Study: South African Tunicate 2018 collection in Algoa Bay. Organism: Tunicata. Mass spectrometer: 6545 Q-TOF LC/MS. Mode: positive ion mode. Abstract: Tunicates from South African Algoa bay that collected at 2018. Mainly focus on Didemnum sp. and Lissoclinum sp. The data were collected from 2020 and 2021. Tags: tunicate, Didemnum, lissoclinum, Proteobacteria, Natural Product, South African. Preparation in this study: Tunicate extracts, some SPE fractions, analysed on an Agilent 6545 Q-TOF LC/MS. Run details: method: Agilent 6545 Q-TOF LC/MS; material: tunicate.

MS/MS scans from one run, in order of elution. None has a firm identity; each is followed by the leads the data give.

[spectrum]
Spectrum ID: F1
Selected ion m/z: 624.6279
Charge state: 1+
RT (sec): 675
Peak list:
(358.3630 m/z, 18)
(341.3589 m/z, 20)
(340.3560 m/z, 100) <C22H46NO+>
(312.2957 m/z, 37)
(311.2948 m/z, 81) <C20H39O2+>
(170.0917 m/z, 8)
(151.0590 m/z, 14)
(125.0962 m/z, 7) <C8H13O+>
(109.0988 m/z, 13)
(107.0843 m/z, 12)
(102.0908 m/z, 79)
(102.0525 m/z, 6)
(101.0612 m/z, 13)
(96.0875 m/z, 22)
(95.0860 m/z, 25) <C7H11+>
(88.0750 m/z, 65)
(85.1005 m/z, 9) <C6H13+>
(83.0848 m/z, 20) <C6H11+>
(82.0730 m/z, 20)
(81.0701 m/z, 12) <C6H9+>
(79.0537 m/z, 12) <C6H7+>
(72.0879 m/z, 25)
(71.0857 m/z, 71) <C5H11+>
(70.0654 m/z, 55)
(69.0687 m/z, 21)
(58.0649 m/z, 23)
(57.0693 m/z, 64) <C4H9+>
(55.0550 m/z, 9) <C4H7+>
Interpretation: Tentative composition C40H82NO3+.

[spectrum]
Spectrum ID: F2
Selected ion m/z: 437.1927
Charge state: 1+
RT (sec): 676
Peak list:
(186.0453 m/z, 100)
(149.0590 m/z, 67) <C9H9O2+>
(67.0532 m/z, 65) <C5H7+>
(57.0690 m/z, 23) <C4H9+>
Interpretation: Tentative composition C24H30NaO6+. This scan alone may not settle the call.

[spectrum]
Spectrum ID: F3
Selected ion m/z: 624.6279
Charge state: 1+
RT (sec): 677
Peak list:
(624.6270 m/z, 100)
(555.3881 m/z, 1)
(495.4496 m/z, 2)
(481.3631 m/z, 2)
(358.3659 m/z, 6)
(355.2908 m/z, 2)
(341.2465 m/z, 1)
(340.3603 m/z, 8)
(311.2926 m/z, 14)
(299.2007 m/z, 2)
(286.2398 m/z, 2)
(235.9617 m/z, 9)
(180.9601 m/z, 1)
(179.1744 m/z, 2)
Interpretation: Tentative composition C40H82NO3+.

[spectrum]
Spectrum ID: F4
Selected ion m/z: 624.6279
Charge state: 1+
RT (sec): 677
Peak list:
(624.6254 m/z, 31) <C40H82NO3+ (precursor)>
(391.1573 m/z, 3)
(360.3760 m/z, 3)
(359.3716 m/z, 9)
(352.2831 m/z, 5)
(342.3622 m/z, 5)
(341.3611 m/z, 33)
(340.3557 m/z, 67) <C22H46NO+>
(340.2512 m/z, 2)
(313.2975 m/z, 5)
(312.2981 m/z, 15)
(311.2939 m/z, 100) <C20H39O2+>
(293.1864 m/z, 2)
(281.2556 m/z, 5)
(257.1300 m/z, 2)
(232.1392 m/z, 3)
(165.1268 m/z, 8) <C11H17O+>
(107.0839 m/z, 9)
(103.0939 m/z, 3)
(102.0907 m/z, 3)
(95.0843 m/z, 6)
(88.0750 m/z, 20) <C4H10NO+>
(71.0864 m/z, 6) <C5H11+>
(70.0651 m/z, 16) <C4H8N+>
(58.0739 m/z, 5)
Interpretation: Tentatively 2-[2-hydroxyethyl(octadecyl)amino]ethyl octadecanoate, CCCCCCCCCCCCCCCCCCN(CCO)CCOC(=O)CCCCCCCCCCCCCCCCC or a related isomer (C40H81NO3, [M+H]+).
Chance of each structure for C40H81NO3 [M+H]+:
- 2-[2-hydroxyethyl(octadecyl)amino]ethyl octadecanoate, CCCCCCCCCCCCCCCCCCN(CCO)CCOC(=O)CCCCCCCCCCCCCCCCC (0.68)
- other (0.32)

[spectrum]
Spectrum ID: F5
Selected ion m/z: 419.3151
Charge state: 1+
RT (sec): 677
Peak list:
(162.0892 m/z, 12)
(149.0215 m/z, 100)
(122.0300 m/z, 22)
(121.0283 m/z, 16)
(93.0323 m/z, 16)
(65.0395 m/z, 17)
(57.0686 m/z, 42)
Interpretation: Composition C26H43O4+; not identified further. This scan alone may not settle the call. Some main peaks are unassigned, so the spectrum may be mixed.

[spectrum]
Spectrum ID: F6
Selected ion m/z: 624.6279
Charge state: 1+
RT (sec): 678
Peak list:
(624.6280 m/z, 100) <C40H82NO3+ (precursor)>
(439.1998 m/z, 4)
(382.3335 m/z, 1)
(355.2833 m/z, 4)
(341.3539 m/z, 2)
(340.3555 m/z, 8) <C22H46NO+>
(339.3239 m/z, 6) <C22H43O2+>
(316.1991 m/z, 1)
(311.2936 m/z, 8) <C20H39O2+>
(283.1730 m/z, 1)
(198.1517 m/z, 3)
(181.1208 m/z, 4)
(133.0842 m/z, 2)
(67.0543 m/z, 2) <C5H7+>
(64.9764 m/z, 2)
Interpretation: Tentative composition C40H82NO3+.
Chance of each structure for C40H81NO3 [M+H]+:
- 2-[2-hydroxyethyl(octadecyl)amino]ethyl octadecanoate, CCCCCCCCCCCCCCCCCCN(CCO)CCOC(=O)CCCCCCCCCCCCCCCCC (0.14)
- other (0.86)

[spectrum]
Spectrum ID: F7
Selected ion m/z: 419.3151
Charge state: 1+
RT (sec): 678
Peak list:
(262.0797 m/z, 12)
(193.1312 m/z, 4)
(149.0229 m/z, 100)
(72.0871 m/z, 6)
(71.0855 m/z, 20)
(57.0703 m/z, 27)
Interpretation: Candidate ion formulas, none certain: C26H43O4+ (68% of fragment height). The first would be C26H42O4 as [M+H]+. Under C26H43O4+: assigned ions: 149.0229 C8H5O3+, 71.0855 C5H11+, 57.0703 C4H9+. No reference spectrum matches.

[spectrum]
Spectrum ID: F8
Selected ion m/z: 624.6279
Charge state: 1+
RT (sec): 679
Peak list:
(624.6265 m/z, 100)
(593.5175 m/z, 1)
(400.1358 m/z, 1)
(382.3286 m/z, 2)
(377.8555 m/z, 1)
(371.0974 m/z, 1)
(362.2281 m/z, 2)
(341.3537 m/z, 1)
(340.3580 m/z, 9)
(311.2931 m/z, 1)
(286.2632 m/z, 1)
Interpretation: Tentative composition C40H82NO3+.

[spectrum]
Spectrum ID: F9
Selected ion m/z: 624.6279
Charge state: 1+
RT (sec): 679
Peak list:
(624.6285 m/z, 14) <C40H82NO3+ (precursor)>
(512.2697 m/z, 3)
(438.3244 m/z, 3)
(359.3631 m/z, 3)
(358.3647 m/z, 12)
(358.1783 m/z, 3)
(356.3520 m/z, 4) <C22H46NO2+>
(342.3607 m/z, 5)
(341.3623 m/z, 8)
(340.3557 m/z, 100) <C22H46NO+>
(312.2965 m/z, 15)
(311.2945 m/z, 69) <C20H39O2+>
(296.3275 m/z, 2)
(281.3045 m/z, 2)
(159.1128 m/z, 2)
(155.1416 m/z, 2)
(149.1331 m/z, 2)
(111.1157 m/z, 4)
(102.0908 m/z, 9) <C5H12NO+>
(88.0758 m/z, 16) <C4H10NO+>
(85.0998 m/z, 4)
(71.0851 m/z, 6) <C5H11+>
(67.0531 m/z, 5)
(57.0694 m/z, 6) <C4H9+>
Interpretation: Tentatively 2-[2-hydroxyethyl(octadecyl)amino]ethyl octadecanoate, CCCCCCCCCCCCCCCCCCN(CCO)CCOC(=O)CCCCCCCCCCCCCCCCC or a related isomer (C40H81NO3, [M+H]+). Likely class: Fatty Acyls.
Chance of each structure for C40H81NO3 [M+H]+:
- 2-[2-hydroxyethyl(octadecyl)amino]ethyl octadecanoate, CCCCCCCCCCCCCCCCCCN(CCO)CCOC(=O)CCCCCCCCCCCCCCCCC (0.70)
- other (0.30)

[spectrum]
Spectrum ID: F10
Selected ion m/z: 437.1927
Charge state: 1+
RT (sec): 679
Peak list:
(320.1987 m/z, 4)
(320.1618 m/z, 100) <C18H24O5+•>
(310.1729 m/z, 39)
(216.0034 m/z, 5)
(145.0981 m/z, 39)
(125.0600 m/z, 29) <C7H9O2+>
(107.0860 m/z, 88) <C8H11+>
(81.0719 m/z, 34)
Interpretation: Tentative composition C24H30NaO6+. This scan alone may not settle the call.

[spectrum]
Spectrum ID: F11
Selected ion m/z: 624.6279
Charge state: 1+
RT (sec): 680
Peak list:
(624.6271 m/z, 100) <C40H82NO3+ (precursor)>
(593.5093 m/z, 1)
(544.5850 m/z, 2)
(355.2814 m/z, 3)
(341.3668 m/z, 1)
(341.2449 m/z, 1)
(340.3563 m/z, 4) <C22H46NO+>
(313.2704 m/z, 1)
(311.2938 m/z, 5) <C20H39O2+>
(235.2068 m/z, 1) <C16H27O+>
(88.0750 m/z, 3) <C4H10NO+>
(70.0633 m/z, 4)
Interpretation: Tentative composition C40H82NO3+.
Chance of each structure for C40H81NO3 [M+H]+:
- 2-[2-hydroxyethyl(octadecyl)amino]ethyl octadecanoate, CCCCCCCCCCCCCCCCCCN(CCO)CCOC(=O)CCCCCCCCCCCCCCCCC (0.30)
- other (0.70)

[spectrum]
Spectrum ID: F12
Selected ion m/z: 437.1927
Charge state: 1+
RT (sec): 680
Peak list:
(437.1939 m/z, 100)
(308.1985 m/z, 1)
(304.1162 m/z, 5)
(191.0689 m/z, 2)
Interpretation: Tentative composition C24H30NaO6+. This scan alone may not settle the call.

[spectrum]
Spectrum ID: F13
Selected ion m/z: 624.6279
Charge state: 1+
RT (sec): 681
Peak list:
(624.6295 m/z, 100) <C40H82NO3+ (precursor)>
(609.4849 m/z, 2)
(580.0074 m/z, 2)
(565.2565 m/z, 1)
(495.4396 m/z, 1)
(358.3694 m/z, 2) <C22H48NO2+>
(341.3584 m/z, 3)
(340.3561 m/z, 19) <C22H46NO+>
(317.2068 m/z, 1)
(314.3032 m/z, 2)
(313.2694 m/z, 1)
(311.2935 m/z, 4) <C20H39O2+>
Interpretation: Tentatively 2-[2-hydroxyethyl(octadecyl)amino]ethyl octadecanoate, CCCCCCCCCCCCCCCCCCN(CCO)CCOC(=O)CCCCCCCCCCCCCCCCC or a related isomer (C40H81NO3, [M+H]+). This scan alone may not settle the call.
Chance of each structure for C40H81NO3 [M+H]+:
- 2-[2-hydroxyethyl(octadecyl)amino]ethyl octadecanoate, CCCCCCCCCCCCCCCCCCN(CCO)CCOC(=O)CCCCCCCCCCCCCCCCC (0.65)
- other (0.35)

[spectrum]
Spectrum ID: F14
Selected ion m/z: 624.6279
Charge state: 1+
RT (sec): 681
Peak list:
(624.6288 m/z, 13) <C40H82NO3+ (precursor)>
(359.3727 m/z, 3)
(358.3659 m/z, 8) <C22H48NO2+>
(342.3688 m/z, 2)
(341.3592 m/z, 21)
(340.3553 m/z, 52) <C22H46NO+>
(312.2943 m/z, 13)
(311.2934 m/z, 100) <C20H39O2+>
(296.3318 m/z, 4) <C20H42N+>
(208.1674 m/z, 3)
(165.0893 m/z, 2)
(123.1163 m/z, 5) <C9H15+>
(109.0996 m/z, 4)
(102.0910 m/z, 14) <C5H12NO+>
(89.0599 m/z, 6)
(88.0751 m/z, 8) <C4H10NO+>
(67.0554 m/z, 4)
(57.0696 m/z, 6) <C4H9+>
(57.0329 m/z, 3)
Interpretation: Tentatively 2-[2-hydroxyethyl(octadecyl)amino]ethyl octadecanoate, CCCCCCCCCCCCCCCCCCN(CCO)CCOC(=O)CCCCCCCCCCCCCCCCC or a related isomer (C40H81NO3, [M+H]+).
Chance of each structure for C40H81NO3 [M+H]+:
- 2-[2-hydroxyethyl(octadecyl)amino]ethyl octadecanoate, CCCCCCCCCCCCCCCCCCN(CCO)CCOC(=O)CCCCCCCCCCCCCCCCC (0.69)
- other (0.31)

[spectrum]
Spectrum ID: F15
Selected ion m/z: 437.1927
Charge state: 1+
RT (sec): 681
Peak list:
(437.1913 m/z, 73) <C24H30NaO6+ (precursor)>
(297.1416 m/z, 14)
(184.2105 m/z, 18)
(109.1392 m/z, 3)
(109.1009 m/z, 98) <C8H13+>
(97.1007 m/z, 36) <C7H13+>
(94.0981 m/z, 3)
(94.0718 m/z, 100)
(85.1005 m/z, 86) <C6H13+>
Interpretation: Tentative composition C24H30NaO6+. This scan alone may not settle the call.

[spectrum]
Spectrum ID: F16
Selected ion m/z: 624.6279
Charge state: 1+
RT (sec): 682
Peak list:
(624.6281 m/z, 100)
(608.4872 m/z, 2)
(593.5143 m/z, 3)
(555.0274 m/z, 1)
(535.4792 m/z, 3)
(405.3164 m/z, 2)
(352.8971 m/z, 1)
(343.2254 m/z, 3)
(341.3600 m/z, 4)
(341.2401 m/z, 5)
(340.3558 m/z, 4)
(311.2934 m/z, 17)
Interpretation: Tentative composition C40H82NO3+.

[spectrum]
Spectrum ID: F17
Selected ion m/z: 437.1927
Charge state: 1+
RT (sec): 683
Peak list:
(437.1942 m/z, 73) <C24H30NaO6+ (precursor)>
(361.9777 m/z, 41)
(303.1158 m/z, 23)
(243.0954 m/z, 19)
(161.0951 m/z, 100) <C11H13O+>
(69.0689 m/z, 45) <C5H9+>
Interpretation: Tentative composition C24H30NaO6+. This scan alone may not settle the call.

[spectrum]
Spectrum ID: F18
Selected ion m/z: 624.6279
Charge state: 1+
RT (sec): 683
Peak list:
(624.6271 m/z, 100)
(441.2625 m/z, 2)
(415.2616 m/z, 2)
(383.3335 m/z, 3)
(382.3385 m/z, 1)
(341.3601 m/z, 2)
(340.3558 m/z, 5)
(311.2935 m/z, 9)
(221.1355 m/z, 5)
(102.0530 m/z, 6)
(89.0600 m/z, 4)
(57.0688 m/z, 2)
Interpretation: Tentative composition C40H82NO3+.

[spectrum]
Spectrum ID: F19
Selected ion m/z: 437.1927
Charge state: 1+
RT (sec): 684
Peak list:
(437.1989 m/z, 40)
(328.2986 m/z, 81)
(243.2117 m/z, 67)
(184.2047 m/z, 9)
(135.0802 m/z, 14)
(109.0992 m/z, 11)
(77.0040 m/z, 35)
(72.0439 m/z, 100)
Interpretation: Tentative composition C24H30NaO6+. This scan alone may not settle the call. Some main peaks are unassigned, so the spectrum may be mixed.
